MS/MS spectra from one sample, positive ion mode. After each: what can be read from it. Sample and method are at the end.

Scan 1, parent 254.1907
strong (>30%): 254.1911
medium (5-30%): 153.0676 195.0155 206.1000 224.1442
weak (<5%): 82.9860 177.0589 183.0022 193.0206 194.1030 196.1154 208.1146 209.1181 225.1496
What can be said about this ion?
Tentative composition C18H24N+. RT = 3.8 min

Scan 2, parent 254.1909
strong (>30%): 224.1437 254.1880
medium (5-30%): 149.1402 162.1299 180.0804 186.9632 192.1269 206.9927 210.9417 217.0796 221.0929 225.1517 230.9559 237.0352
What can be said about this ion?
Formula candidates: C18H24N+ (19% of fragment height). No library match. RT = 3.9 min

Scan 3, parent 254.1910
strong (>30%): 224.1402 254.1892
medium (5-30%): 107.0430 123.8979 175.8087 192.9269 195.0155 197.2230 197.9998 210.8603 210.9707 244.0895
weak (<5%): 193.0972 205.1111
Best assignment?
Tentative composition C18H24N+. This scan alone may not settle the call. RT = 3.9 min

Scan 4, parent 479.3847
strong (>30%): 479.3846 [C28H51N2O4+ (precursor)]
medium (5-30%): 408.3254 [C28H42NO+ (H9NO3 lost)] 425.3520 [C28H45N2O+ (3 H2O lost)] 443.3628 [C28H47N2O2+ (2 H2O lost)] 461.3698
weak (<5%): 89.1088 202.0875 213.1606 [C11H21N2O2+] 255.1525 363.9381 425.3002 426.3533 444.3645 462.3770
What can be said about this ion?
Tentatively Putrescine-CA, CC(CCC(=O)NCCCCN)C1CCC2C3C(O)CC4CC(O)CCC4(C)C3CC(O)C12C or a related isomer (C28H50N2O4, [M+H]+). RT = 4.1 min.
Ranked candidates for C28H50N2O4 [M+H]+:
Putrescine-CA, CC(CCC(=O)NCCCCN)C1CCC2C3C(O)CC4CC(O)CCC4(C)C3CC(O)C12C (0.14)
CC(CCC(=O)NCCN(C)C)C1CCC2C3C(O)CC4CC(O)CCC4(C)C3CC(O)C12C (0.09)
CC(CCC(=O)NCCCCN)C1CCC2C3C(O)C(O)C4CC(O)CCC4(C)C3CCC12C (in silico) (0.06)
other (0.71)

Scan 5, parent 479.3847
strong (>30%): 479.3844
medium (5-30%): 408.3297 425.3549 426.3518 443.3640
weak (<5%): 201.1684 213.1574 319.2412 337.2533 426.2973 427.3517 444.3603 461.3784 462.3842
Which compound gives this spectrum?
Ion formula C28H51N2O4+; adduct and structure open. This scan alone may not settle the call. RT = 4.1 min

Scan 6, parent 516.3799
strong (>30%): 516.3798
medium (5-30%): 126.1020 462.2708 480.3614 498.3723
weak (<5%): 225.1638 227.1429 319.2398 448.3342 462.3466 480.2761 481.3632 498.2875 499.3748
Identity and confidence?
Ion formula C30H50N3O4+; adduct and structure open. This scan alone may not settle the call. RT = 4.2 min

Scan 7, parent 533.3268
strong (>30%): 337.2513 462.2644 463.2730 [C23H43O7S+ (C3H6N2 lost)] 498.2894 [C26H44NO6S+ (H2O + NH3 lost)] 516.2998 [C26H46NO7S+ (NH3 lost)]
medium (5-30%): 199.1515 [C12H23S+] 209.1305 227.1422 [C16H19O+] 395.2544 [C21H35N2O5+] 480.2771 [C26H42NO5S+ (2 H2O + NH3 lost)] 484.2565 517.3029 518.2285 533.3228 [C26H49N2O7S+ (precursor)]
Identity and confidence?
Likely Taurocholic acid, CC(CCC(=O)NCCS(=O)(=O)O)C1CCC2C3C(O)CC4CC(O)CCC4(C)C3CC(O)C12C or a close isomer (C26H45NO7S, [M+NH4]+). RT = 4.2 min.
Ranked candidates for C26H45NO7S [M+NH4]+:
Taurocholic acid, CC(CCC(=O)NCCS(=O)(=O)O)C1CCC2C3C(O)CC4CC(O)CCC4(C)C3CC(O)C12C (0.21)
CC(CCC(=O)NCCS(=O)(=O)O)C1CCC2C3(O)CCC4CC(O)CCC4(C)C3CC(O)C12C (0.09)
CC(CCC(=O)NCCS(=O)(=O)O)C1CCC2C3C(O)CC4CC(O)CCC4(C)C3(O)CCC12C (0.05)
CC1CC(O)CC2CC(O)C3C(CC(O)C4(C)C(C(C)CCC(=O)NCCS(=O)(=O)O)CCC34)C12 (0.05)
CC(CCC(=O)NCCS(=O)(=O)O)C1C(O)CC2C3C(O)CC4CC(O)CCC4(C)C3CCC21C (0.04)
other (0.56)

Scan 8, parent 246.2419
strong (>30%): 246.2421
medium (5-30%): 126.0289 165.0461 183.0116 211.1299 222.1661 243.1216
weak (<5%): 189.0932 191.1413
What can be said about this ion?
Tentative composition C14H32NO2+. This scan alone may not settle the call. RT = 4.3 min

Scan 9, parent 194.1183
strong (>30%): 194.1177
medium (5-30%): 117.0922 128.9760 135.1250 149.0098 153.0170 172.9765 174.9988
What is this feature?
Tentative composition C11H16NO2+. This scan alone may not settle the call. RT = 4.3 min

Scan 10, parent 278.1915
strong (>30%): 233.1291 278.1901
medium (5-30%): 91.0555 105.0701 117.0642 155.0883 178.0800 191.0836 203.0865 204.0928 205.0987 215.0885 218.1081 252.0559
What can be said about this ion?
Tentative composition C20H24N+. RT = 4.3 min

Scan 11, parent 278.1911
strong (>30%): 278.1905 [C20H24N+ (precursor)]
medium (5-30%): 117.0710 191.0862 [C15H11+ (C5H13N lost)] 233.1330 [C18H17+ (C2H7N lost)]
weak (<5%): 91.0530 105.0688 155.0847 [C12H11+] 178.0803 192.0964 203.0885 204.0942 [C16H12+•] 205.1002 [C16H13+ (C4H11N lost)] 218.1087 [C17H14+•] 234.1334
Annotation?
Ion formula C20H24N+; adduct and structure open. This scan alone may not settle the call. RT = 4.3 min

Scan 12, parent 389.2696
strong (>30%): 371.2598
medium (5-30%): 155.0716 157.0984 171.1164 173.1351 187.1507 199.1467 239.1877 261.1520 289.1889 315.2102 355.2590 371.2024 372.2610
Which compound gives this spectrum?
Ion formula C24H37O4+; adduct and structure open. RT = 4.3 min

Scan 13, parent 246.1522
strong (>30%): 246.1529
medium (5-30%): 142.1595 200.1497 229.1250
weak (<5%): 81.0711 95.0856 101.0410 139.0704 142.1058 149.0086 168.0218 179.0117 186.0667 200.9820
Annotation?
Ion formula C12H24NO2S+; adduct and structure open. This scan alone may not settle the call. RT = 4.4 min

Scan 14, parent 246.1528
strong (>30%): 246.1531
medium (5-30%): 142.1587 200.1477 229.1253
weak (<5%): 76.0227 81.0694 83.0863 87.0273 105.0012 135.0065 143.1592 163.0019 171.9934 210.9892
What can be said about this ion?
Ion formula C12H24NO2S+; adduct and structure open. RT = 4.4 min

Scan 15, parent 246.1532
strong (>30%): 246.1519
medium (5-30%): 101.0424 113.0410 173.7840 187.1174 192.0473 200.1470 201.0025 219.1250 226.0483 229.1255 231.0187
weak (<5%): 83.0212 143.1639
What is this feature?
Ion formula C12H24NO2S+; adduct and structure open. This scan alone may not settle the call. RT = 4.4 min

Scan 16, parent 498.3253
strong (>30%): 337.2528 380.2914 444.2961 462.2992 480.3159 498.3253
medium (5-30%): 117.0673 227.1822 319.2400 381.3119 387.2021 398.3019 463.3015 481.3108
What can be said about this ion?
Likely formula C27H47NO5S ([M+H]+, ion C27H48NO5S+). RT = 4.5 min

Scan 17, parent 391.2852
strong (>30%): 355.2636 [C24H35O2+ (2 H2O lost)] 373.2757
medium (5-30%): 119.0842 147.1146 149.1309 159.1171 [C12H15+] 161.1307 187.1485 [C14H19+] 199.1450 213.1657 337.2546 356.2677 374.2787 391.2843 [C24H39O4+ (precursor)]
Annotation?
Ion formula C24H39O4+; adduct and structure open. This scan alone may not settle the call. RT = 4.7 min

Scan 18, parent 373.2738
strong (>30%): 355.2628 [C24H35O2+ (H2O lost)] 373.2755 [C24H37O3+ (precursor)]
medium (5-30%): 109.1002 [C8H13+] 133.1033 147.1178 159.1163 [C12H15+] 173.1339 177.1322 207.1393 213.1617 299.2051 337.2563 356.2652
weak (<5%): 227.1775
Identity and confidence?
Likely formula C24H36O3 ([M+H]+, ion C24H37O3+). RT = 4.7 min

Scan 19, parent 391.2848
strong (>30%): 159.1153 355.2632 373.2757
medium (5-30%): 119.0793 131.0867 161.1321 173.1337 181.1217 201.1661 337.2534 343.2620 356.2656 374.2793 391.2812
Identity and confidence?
Ion formula C24H39O4+; adduct and structure open. RT = 4.7 min

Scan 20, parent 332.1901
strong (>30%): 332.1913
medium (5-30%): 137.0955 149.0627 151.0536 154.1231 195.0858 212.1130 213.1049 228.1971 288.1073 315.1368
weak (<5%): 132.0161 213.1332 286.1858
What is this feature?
Low-mass fragments fit 154.1231 C9H16NO+. Formula: undetermined. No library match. RT = 4.7 min

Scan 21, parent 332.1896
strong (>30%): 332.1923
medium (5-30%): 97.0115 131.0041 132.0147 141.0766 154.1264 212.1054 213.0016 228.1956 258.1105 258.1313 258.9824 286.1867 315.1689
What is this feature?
Formula: undetermined. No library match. RT = 4.7 min

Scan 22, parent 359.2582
strong (>30%): 341.2478 [C23H33O2+ (H2O lost)] 359.2561 [C23H35O3+ (precursor)]
medium (5-30%): 145.0992 199.1496 213.1652 239.1826 323.2369 [C23H31O+ (2 H2O lost)] 342.2513
weak (<5%): 147.1181 161.1353 171.1164 231.1425 233.1532 281.2232
Identity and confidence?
Likely formula C23H34O3 ([M+H]+, ion C23H35O3+). RT = 4.7 min

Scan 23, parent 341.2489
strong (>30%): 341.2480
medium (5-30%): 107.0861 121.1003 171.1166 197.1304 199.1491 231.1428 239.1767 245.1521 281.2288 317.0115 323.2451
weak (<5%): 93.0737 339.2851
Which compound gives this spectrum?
Ion formula C23H33O2+; adduct and structure open. This scan alone may not settle the call. RT = 4.7 min

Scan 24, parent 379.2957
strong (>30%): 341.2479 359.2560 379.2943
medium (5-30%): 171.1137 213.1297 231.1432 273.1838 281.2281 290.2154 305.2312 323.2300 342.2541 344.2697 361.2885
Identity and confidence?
Tentative composition C22H39N2O3+. This scan alone may not settle the call. Some main peaks are unassigned, so the spectrum may be mixed. RT = 4.7 min

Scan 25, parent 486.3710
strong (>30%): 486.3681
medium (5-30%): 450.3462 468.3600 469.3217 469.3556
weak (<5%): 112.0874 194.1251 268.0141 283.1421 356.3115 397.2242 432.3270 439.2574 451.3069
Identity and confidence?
Mass differences fit H2O to 468.3600. Formula: undetermined. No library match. RT = 4.7 min

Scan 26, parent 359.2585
strong (>30%): 341.2474 [C23H33O2+ (H2O lost)] 342.2520
medium (5-30%): 171.1164 [C13H15+] 213.1271 [C15H17O+] 239.1773 323.2389 359.2604 [C23H35O3+ (precursor)]
weak (<5%): 133.1020 [C10H13+] 193.1248 199.1448 213.1679 233.1549 254.2011 341.7854
Which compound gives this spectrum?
Likely formula C23H34O3 ([M+H]+, ion C23H35O3+). RT = 4.8 min

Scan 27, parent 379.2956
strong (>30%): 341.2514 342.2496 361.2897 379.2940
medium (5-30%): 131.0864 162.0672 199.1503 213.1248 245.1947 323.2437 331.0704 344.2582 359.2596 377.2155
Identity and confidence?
Tentative composition C22H39N2O3+. This scan alone may not settle the call. Some main peaks are unassigned, so the spectrum may be mixed. RT = 4.8 min

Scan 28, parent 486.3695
strong (>30%): 486.3689 [C29H48N3O3+ (precursor)]
medium (5-30%): 450.3460 [C29H44N3O+ (2 H2O lost)] 468.3596 [C29H46N3O2+ (H2O lost)] 469.3568
weak (<5%): 90.0554 [C3H8NO2+] 233.1331 [C18H17+] 319.9851 335.0515 392.2688 [C27H36O2+•] 413.4250 430.2446 434.0972 468.3050 483.4095
Which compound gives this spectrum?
Tentative composition C29H48N3O3+. RT = 4.8 min

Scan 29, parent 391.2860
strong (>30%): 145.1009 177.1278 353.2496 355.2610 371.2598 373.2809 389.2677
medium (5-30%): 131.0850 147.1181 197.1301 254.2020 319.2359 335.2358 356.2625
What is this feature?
Ion formula C24H39O4+; adduct and structure open. This scan alone may not settle the call. RT = 4.8 min

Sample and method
Species: Mus musculus
MS platform: maXis
Treatment: saline control
Material: small intestine
Study: CalTech murine model autism study
